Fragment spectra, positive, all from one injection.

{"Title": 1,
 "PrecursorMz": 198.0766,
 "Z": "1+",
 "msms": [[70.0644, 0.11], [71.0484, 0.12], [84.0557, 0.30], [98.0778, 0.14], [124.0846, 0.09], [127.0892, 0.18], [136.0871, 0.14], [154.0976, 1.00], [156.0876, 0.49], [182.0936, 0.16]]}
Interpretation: The ion is C9H12NO4+. This scan alone may not settle the call. Some main peaks are unassigned, so the spectrum may be mixed. Eluted at 11.6 min. CE 53.

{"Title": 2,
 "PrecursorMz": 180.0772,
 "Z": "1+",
 "msms": [[66.0340, 0.03], [80.0497, 0.05, "C5H6N+"], [93.0449, 0.10, "C5H5N2+"], [107.0605, 0.07, "C6H7N2+"], [117.0548, 0.05], [134.0715, 1.00, "C7H8N3+"], [135.0750, 0.07], [137.1076, 0.05], [180.0773, 0.97, "precursor"]]}
Interpretation: Likely formula C8H9N3O2 ([M+H]+, ion C8H10N3O2+). Eluted at 11.6 min. CE 53.

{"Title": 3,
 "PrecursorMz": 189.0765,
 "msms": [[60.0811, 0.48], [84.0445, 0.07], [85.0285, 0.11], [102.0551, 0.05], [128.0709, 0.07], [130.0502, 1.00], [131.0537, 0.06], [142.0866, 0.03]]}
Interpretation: Fragments with one fitting formula: 130.0502 C5H8NO3+, 128.0709 C6H10NO2+, 85.0285 C4H5O2+, 84.0445 C4H6NO+. No confident formula. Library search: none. The spectrum may be mixed. Eluted at 11.6 min. CE 53.

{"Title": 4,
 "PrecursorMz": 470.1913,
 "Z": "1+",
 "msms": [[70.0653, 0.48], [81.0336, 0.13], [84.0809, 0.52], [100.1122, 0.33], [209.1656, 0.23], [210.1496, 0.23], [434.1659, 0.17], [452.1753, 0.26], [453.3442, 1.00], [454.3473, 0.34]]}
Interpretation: Fragments with one fitting formula: 100.1122 C6H14N+, 84.0809 C5H10N+, 81.0336 C5H5O+, 70.0653 C4H8N+. No confident formula. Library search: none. Eluted at 11.8 min. CE 53.

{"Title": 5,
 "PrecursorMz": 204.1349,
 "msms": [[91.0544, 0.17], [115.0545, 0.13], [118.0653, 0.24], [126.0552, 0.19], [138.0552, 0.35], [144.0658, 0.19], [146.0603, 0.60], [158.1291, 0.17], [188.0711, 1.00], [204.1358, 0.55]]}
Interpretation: Ion formula probably C8H18N3O3+. This spectrum alone may not be enough to confirm it. Some main peaks are unassigned, so the spectrum may be mixed. The spectrum may be mixed. Eluted at 11.6 min. CE 53.

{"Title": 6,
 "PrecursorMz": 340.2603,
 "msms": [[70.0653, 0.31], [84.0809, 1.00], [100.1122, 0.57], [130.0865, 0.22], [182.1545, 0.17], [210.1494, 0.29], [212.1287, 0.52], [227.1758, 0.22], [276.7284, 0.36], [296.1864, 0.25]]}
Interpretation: Fragments with one fitting formula: 130.0865 C6H12NO2+, 100.1122 C6H14N+, 84.0809 C5H10N+, 70.0653 C4H8N+. Candidate ion formulas, none certain: C18H34N3O3+ (score 0.49, explains 78%). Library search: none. The spectrum may be mixed. Eluted at 11.8 min. CE 53.

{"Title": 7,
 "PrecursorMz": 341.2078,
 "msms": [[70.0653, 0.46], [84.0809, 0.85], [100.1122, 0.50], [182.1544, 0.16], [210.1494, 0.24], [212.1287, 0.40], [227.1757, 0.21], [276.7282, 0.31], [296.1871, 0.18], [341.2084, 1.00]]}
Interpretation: Candidate ion formulas, none certain: C17H29N2O5+ (score 0.61, explains 86%). If right, neutral C17H28N2O5, [M+H]+. Assuming C17H29N2O5+: peaks explained: 296.1871 C16H26NO4+, 227.1757 C12H23N2O2+, 212.1287 C11H18NO3+, 210.1494 C12H20NO2+, 182.1544 C11H20NO+, 100.1122 C6H14N+, 84.0809 C5H10N+, 70.0653 C4H8N+. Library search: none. The spectrum may be mixed. Eluted at 11.7 min. CE 53.

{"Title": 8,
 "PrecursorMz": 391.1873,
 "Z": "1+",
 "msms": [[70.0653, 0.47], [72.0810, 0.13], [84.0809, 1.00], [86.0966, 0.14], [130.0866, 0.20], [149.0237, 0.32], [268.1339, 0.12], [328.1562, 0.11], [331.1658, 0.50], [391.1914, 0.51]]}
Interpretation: Neutral losses: C2H4O2 to 331.1658. Candidate ion formulas, none certain: C20H27N2O6+ (score 0.76, explains 88%). Assuming C20H27N2O6+: peaks explained: 331.1658 C18H23N2O4+, 268.1339 C17H18NO2+, 149.0237 C8H5O3+, 130.0866 C6H12NO2+, 86.0966 C5H12N+, 84.0809 C5H10N+, 72.0810 C4H10N+, 70.0653 C4H8N+. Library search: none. Eluted at 11.5 min. CE 53.

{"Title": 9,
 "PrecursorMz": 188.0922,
 "msms": [[60.0811, 0.47, "C3H10N+"], [70.0653, 0.04], [84.0445, 0.08, "C4H6NO+"], [85.0285, 0.12, "C4H5O2+"], [102.0551, 0.04, "C4H8NO2+"], [128.0709, 0.06, "C6H10NO2+"], [130.0501, 1.00, "C5H8NO3+"]]}
Interpretation: Likely formula C8H13NO4 ([M+H]+, ion C8H14NO4+). Eluted at 11.7 min. CE 53.

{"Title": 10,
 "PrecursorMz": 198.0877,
 "msms": [[68.0497, 0.26, "C4H6N+"], [95.0605, 0.90, "C5H7N2+"], [108.0445, 0.41, "C6H6NO+"], [112.0392, 0.23, "C5H6NO2+"], [112.0505, 1.00, "C4H6N3O+"], [124.0395, 0.34, "C6H6NO2+"], [126.0552, 0.44, "C6H8NO2+"], [152.0816, 0.40, "C7H10N3O+"], [154.1342, 0.41], [180.0780, 0.29, "C8H10N3O2+"]]}
Interpretation: Likely formula C8H11N3O3 ([M+H]+, ion C8H12N3O3+). The spectrum may be mixed. Eluted at 11.8 min. CE 53.

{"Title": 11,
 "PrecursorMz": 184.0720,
 "msms": [[65.0388, 0.59, "C5H5+"], [80.0496, 0.18, "C5H6N+"], [92.0496, 0.24, "C6H6N+"], [96.0445, 0.25, "C5H6NO+"], [108.0445, 0.30, "C6H6NO+"], [122.0602, 0.22], [138.0552, 1.00], [138.0663, 0.25, "C6H8N3O+"], [156.0658, 0.77], [166.0500, 0.19]]}
Interpretation: Likely formula C7H9N3O3 ([M+H]+, ion C7H10N3O3+). The spectrum may be mixed. Eluted at 11.7 min. CE 53.

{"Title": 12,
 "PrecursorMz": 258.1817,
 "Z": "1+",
 "msms": [[70.0653, 1.00, "C4H8N+"], [72.0810, 0.10, "C4H10N+"], [84.0809, 0.19, "C5H10N+"], [89.1075, 0.34, "C4H13N2+"], [116.0708, 0.09, "C5H10NO2+"], [170.0816, 0.19, "C8H12NO3+"], [201.1239, 0.10, "C9H17N2O3+"], [215.1395, 0.21, "C10H19N2O3+"], [227.1144, 0.10], [258.1817, 0.21, "precursor"]]}
Interpretation: Ion formula probably C12H24N3O3+. Eluted at 11.7 min. CE 53.

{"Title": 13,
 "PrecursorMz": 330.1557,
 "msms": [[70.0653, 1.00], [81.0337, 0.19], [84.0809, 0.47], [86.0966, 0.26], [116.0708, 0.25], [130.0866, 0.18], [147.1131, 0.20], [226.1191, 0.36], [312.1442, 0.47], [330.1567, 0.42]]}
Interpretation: Neutral losses: H2O to 312.1442. Fragments with one fitting formula: 147.1131 C6H15N2O2+, 130.0866 C6H12NO2+, 116.0708 C5H10NO2+, 86.0966 C5H12N+, 84.0809 C5H10N+, 81.0337 C5H5O+, 70.0653 C4H8N+. No confident formula. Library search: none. Eluted at 11.8 min. CE 53.

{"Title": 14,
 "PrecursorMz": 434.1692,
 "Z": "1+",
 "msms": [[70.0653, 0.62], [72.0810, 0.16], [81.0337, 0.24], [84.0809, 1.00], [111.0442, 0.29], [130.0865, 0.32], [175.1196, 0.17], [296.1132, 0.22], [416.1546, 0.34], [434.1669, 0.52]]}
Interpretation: Fragments with one fitting formula: 130.0865 C6H12NO2+, 111.0442 C6H7O2+, 84.0809 C5H10N+, 81.0337 C5H5O+, 72.0810 C4H10N+, 70.0653 C4H8N+. No confident formula. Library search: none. Eluted at 11.6 min. CE 53.

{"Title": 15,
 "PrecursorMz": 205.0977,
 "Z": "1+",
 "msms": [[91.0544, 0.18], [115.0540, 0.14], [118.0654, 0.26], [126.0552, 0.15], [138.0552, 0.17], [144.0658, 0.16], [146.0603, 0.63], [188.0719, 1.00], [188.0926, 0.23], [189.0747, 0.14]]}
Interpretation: Neutral losses: NH3 to 188.0719. Fragments with one fitting formula: 138.0552 C7H8NO2+, 126.0552 C6H8NO2+, 118.0654 C8H8N+, 115.0540 C9H7+, 91.0544 C7H7+. No confident formula. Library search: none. Eluted at 11.5 min. CE 53.

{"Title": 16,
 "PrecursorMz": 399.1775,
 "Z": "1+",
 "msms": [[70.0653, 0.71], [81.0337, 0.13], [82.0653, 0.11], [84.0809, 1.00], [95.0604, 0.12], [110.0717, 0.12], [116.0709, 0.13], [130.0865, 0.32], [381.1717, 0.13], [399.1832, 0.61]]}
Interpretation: Fragments with one fitting formula: 130.0865 C6H12NO2+, 116.0709 C5H10NO2+, 110.0717 C5H8N3+, 95.0604 C5H7N2+, 84.0809 C5H10N+, 82.0653 C5H8N+, 81.0337 C5H5O+, 70.0653 C4H8N+. Candidate ion formulas, none certain: C19H31N2O3S2+ (score 0.11, explains 87%); C18H27N2O8+ (score 0.09, explains 84%). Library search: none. Eluted at 11.8 min. CE 53.

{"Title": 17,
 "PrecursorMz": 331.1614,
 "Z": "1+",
 "msms": [[70.0653, 0.60, "C4H8N+"], [84.0809, 0.35, "C5H10N+"], [86.0966, 0.20, "C5H12N+"], [116.0708, 0.18, "C5H10NO2+"], [130.0866, 0.11, "C6H12NO2+"], [147.1132, 0.13, "C6H15N2O2+"], [226.1192, 0.22, "C10H16N3O3+"], [289.1510, 0.10, "C11H21N4O5+"], [312.1446, 0.22], [331.1617, 1.00, "precursor"]]}
Interpretation: Ion formula probably C13H23N4O6+. This spectrum alone may not be enough to confirm it. Eluted at 11.8 min. CE 53.

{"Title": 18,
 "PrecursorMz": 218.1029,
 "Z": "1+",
 "msms": [[70.0653, 0.49, "C4H8N+"], [84.0445, 0.20, "C4H6NO+"], [84.0809, 0.20, "C5H10N+"], [98.0779, 0.12], [127.0892, 0.19], [128.0709, 0.18, "C6H10NO2+"], [156.0876, 0.40], [172.0973, 0.65, "C8H14NO3+"], [200.1056, 0.75], [218.1027, 1.00, "precursor"]]}
Interpretation: Ion formula probably C9H16NO5+. Eluted at 11.8 min. CE 53.

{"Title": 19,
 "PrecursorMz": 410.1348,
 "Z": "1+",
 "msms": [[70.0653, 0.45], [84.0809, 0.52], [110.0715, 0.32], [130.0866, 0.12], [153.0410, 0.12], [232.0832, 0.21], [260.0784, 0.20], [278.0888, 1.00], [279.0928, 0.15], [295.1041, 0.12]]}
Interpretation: Fragments with one fitting formula: 130.0866 C6H12NO2+, 110.0715 C5H8N3+, 84.0809 C5H10N+, 70.0653 C4H8N+. No confident formula. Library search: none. The spectrum may be mixed. Eluted at 11.5 min. CE 53.

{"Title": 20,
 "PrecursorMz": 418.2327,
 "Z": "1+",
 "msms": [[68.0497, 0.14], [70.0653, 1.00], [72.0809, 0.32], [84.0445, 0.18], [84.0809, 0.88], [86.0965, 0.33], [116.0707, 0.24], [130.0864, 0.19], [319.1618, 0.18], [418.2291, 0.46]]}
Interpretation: Fragments with one fitting formula: 130.0864 C6H12NO2+, 116.0707 C5H10NO2+, 86.0965 C5H12N+, 84.0809 C5H10N+, 84.0445 C4H6NO+, 72.0809 C4H10N+, 70.0653 C4H8N+, 68.0497 C4H6N+. No confident formula. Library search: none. The spectrum may be mixed. Eluted at 11.9 min. CE 53.

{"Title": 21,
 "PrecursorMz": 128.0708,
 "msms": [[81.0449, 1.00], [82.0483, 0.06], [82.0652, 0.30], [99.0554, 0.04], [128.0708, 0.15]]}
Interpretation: The ion is C6H10NO2+. May be an in-source fragment. Some main peaks are unassigned, so the spectrum may be mixed. Eluted at 11.8 min. CE 53.

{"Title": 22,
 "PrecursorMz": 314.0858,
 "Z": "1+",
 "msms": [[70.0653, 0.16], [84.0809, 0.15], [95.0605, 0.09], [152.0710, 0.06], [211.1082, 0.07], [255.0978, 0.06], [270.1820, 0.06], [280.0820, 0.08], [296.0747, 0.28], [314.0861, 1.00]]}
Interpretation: Neutral losses: H2O to 296.0747. Fragments with one fitting formula: 152.0710 C8H10NO2+, 95.0605 C5H7N2+, 84.0809 C5H10N+, 70.0653 C4H8N+. Candidate ion formulas, none certain: C11H17NNaO8+ (score 0.44, explains 66%). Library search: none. Eluted at 11.6 min. CE 53.

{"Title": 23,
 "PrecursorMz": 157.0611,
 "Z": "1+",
 "msms": [[81.0449, 0.05, "C4H5N2+ (piece *Cc1c[nH]cn1)"], [82.0527, 0.31], [83.0605, 0.20, "C4H7N2+ (piece *Cc1c[nH]cn1)"], [111.0554, 1.00, "C5H7N2O+"], [112.0588, 0.06], [138.0563, 0.04], [157.0610, 0.40, "precursor"]]}
Interpretation: Likely O=C(O)C(O)Cc1c[nH]cn1 (C6H8N2O3, [M+H]+). Class: Azoles. Eluted at 11.5 min. CE 53.
Structure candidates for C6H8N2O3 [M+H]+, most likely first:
  O=C(O)C(O)Cc1c[nH]cn1, p=80%
  other, p=20%

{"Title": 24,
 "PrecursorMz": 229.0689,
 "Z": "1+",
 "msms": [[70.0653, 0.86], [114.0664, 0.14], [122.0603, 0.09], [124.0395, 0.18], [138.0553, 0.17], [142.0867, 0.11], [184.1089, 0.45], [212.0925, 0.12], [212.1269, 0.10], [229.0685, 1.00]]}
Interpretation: Fragments with one fitting formula: 138.0553 C7H8NO2+, 124.0395 C6H6NO2+, 122.0603 C7H8NO+, 114.0664 C4H8N3O+, 70.0653 C4H8N+. No confident formula. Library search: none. The spectrum may be mixed. Eluted at 11.6 min. CE 53.

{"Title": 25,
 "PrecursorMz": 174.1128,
 "msms": [[70.0653, 0.17, "C4H8N+"], [84.0809, 0.37, "C5H10N+"], [102.0551, 0.18, "C4H8NO2+"], [114.0552, 0.36, "C5H8NO2+"], [128.0709, 0.38, "C6H10NO2+"], [128.1072, 0.54, "C7H14NO+"], [129.1024, 0.29], [130.0501, 0.59, "C5H8NO3+"], [158.0815, 0.30, "C7H12NO3+"], [174.1129, 1.00, "precursor"]]}
Interpretation: Likely formula C8H15NO3 ([M+H]+, ion C8H16NO3+). Eluted at 11.9 min. CE 53.
Structure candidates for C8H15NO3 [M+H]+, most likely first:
  CC(=O)CC(C)NC(C)C(=O)O, p=7%
  2-amino-8-oxooctanoic acid, NC(CCCCCC=O)C(=O)O, p=4%
  other, p=89%

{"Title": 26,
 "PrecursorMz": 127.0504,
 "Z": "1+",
 "msms": [[81.0449, 1.00, "C4H5N2+"], [82.0652, 0.39], [84.0445, 0.04], [99.0553, 0.04, "C4H7N2O+"], [100.0758, 0.06], [127.0504, 0.27, "precursor"]]}
Interpretation: Tentatively 4-imidazoleacetic acid, O=C(O)Cc1cnc[nH]1 (C5H6N2O2, [M+H]+). Eluted at 11.7 min. CE 53.
Structure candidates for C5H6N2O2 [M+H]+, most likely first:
  4-imidazoleacetic acid, O=C(O)Cc1cnc[nH]1, p=50%
  other, p=50%

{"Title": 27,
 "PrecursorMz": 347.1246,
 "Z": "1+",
 "msms": [[70.0653, 0.82, "C4H8N+"], [84.0446, 0.32, "C4H6NO+"], [84.0809, 1.00, "C5H10N+"], [86.0965, 0.32, "C5H12N+"], [116.0708, 0.26, "C5H10NO2+"], [211.0865, 0.26, "C13H11N2O+"], [301.1184, 0.25, "C16H17N2O4+"], [311.1024, 0.38, "C17H15N2O4+"], [329.1117, 0.55], [347.1252, 0.94, "precursor"]]}
Interpretation: Ion formula probably C17H19N2O6+. This spectrum alone may not be enough to confirm it. The spectrum may be mixed. Eluted at 11.9 min. CE 53.
Structure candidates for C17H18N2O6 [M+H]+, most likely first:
  O=C(O)c1cc2c([nH]c3ccccc32)c(C(O)CC(O)C(O)CO)n1 (in silico), p=13%
  other, p=87%

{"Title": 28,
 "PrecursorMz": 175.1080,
 "msms": [[84.0809, 0.68, "C5H10N+"], [102.0551, 0.36, "C4H8NO2+"], [112.0758, 0.30, "C6H10NO+"], [114.0551, 0.57, "C5H8NO2+"], [128.0708, 0.34, "C6H10NO2+"], [128.1072, 0.74], [129.1024, 0.48, "C6H13N2O+"], [130.0501, 1.00, "C5H8NO3+"], [130.0865, 0.67, "C6H12NO2+"], [158.0815, 0.86, "C7H12NO3+"]]}
Interpretation: Likely formula C7H14N2O3 ([M+H]+, ion C7H15N2O3+). Class: Carboxylic acids and derivatives. The spectrum may be mixed. Eluted at 11.9 min. CE 53.

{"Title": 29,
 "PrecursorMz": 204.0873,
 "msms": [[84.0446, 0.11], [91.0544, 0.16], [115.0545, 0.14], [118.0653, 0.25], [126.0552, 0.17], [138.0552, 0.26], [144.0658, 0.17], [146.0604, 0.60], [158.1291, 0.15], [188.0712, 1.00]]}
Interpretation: Ion formula probably C8H14NO5+. Some main peaks are unassigned, so the spectrum may be mixed. The spectrum may be mixed. Eluted at 11.5 min. CE 53.

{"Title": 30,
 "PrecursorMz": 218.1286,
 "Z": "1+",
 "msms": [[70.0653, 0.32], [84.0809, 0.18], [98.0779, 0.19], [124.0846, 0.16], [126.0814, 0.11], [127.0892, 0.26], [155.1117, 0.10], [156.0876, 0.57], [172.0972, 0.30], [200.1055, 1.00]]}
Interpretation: Fragments with one fitting formula: 84.0809 C5H10N+, 70.0653 C4H8N+. No confident formula. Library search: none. The spectrum may be mixed. Eluted at 11.5 min. CE 53.

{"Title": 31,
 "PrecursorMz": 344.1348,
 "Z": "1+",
 "msms": [[70.0653, 1.00, "C4H8N+"], [84.0446, 0.14, "C4H6NO+"], [84.0809, 0.56, "C5H10N+"], [86.0966, 0.16, "C5H12N+"], [91.0544, 0.17, "C7H7+"], [95.0494, 0.18, "C6H7O+"], [116.0708, 0.32, "C5H10NO2+"], [308.1132, 0.20, "C15H18NO6+"], [326.1242, 0.44, "C15H20NO7+"], [326.1613, 0.15]]}
Interpretation: Ion formula probably C15H22NO8+. The spectrum may be mixed. Eluted at 11.9 min. CE 53.

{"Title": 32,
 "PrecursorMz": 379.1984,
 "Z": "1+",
 "msms": [[70.0653, 0.36, "C4H8N+"], [80.0496, 0.11, "C5H6N+"], [84.0809, 0.37, "C5H10N+"], [120.0809, 0.12, "C8H10N+"], [274.1550, 0.12, "C15H20N3O2+"], [319.1772, 0.11, "C16H23N4O3+"], [334.1765, 0.39, "C17H24N3O4+"], [360.1661, 0.16], [362.1431, 0.16], [379.1992, 1.00, "precursor"]]}
Interpretation: Ion formula probably C18H27N4O5+. This spectrum alone may not be enough to confirm it. Eluted at 11.7 min. CE 53.
Structure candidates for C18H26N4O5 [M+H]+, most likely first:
  Asn-Val-Phe, CC(C)C(NC(=O)C(N)CC(N)=O)C(=O)NC(Cc1ccccc1)C(=O)O, p=20%
  other, p=80%

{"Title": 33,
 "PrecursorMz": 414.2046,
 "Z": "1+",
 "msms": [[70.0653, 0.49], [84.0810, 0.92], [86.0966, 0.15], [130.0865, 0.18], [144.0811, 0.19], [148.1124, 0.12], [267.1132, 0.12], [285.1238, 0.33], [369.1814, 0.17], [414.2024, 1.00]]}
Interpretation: Fragments with one fitting formula: 148.1124 C10H14N+, 144.0811 C10H10N+, 130.0865 C6H12NO2+, 86.0966 C5H12N+, 84.0810 C5H10N+, 70.0653 C4H8N+. No confident formula. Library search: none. Eluted at 11.6 min. CE 53.

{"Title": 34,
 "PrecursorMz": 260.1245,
 "msms": [[70.0653, 0.83, "C4H8N+"], [71.0687, 0.18], [84.0446, 0.48, "C4H6NO+"], [84.0809, 0.34, "C5H10N+"], [86.0966, 0.68, "C5H12N+"], [114.0664, 0.36, "C4H8N3O+"], [132.1022, 0.27, "C6H14NO2+"], [197.1292, 0.28], [243.1347, 0.60], [260.1260, 1.00, "precursor"]]}
Interpretation: Ion formula probably C10H18N3O5+. Eluted at 11.6 min. CE 53.

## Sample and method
Organism listed for the study: Mus musculus
Instrument: Thermo Q Exactive Orbitrap
Sample: chromatography: HILIC; Merck SeQuant ZIC-pHILIC (150 x 2.1mm,5um); material: Feces
Project: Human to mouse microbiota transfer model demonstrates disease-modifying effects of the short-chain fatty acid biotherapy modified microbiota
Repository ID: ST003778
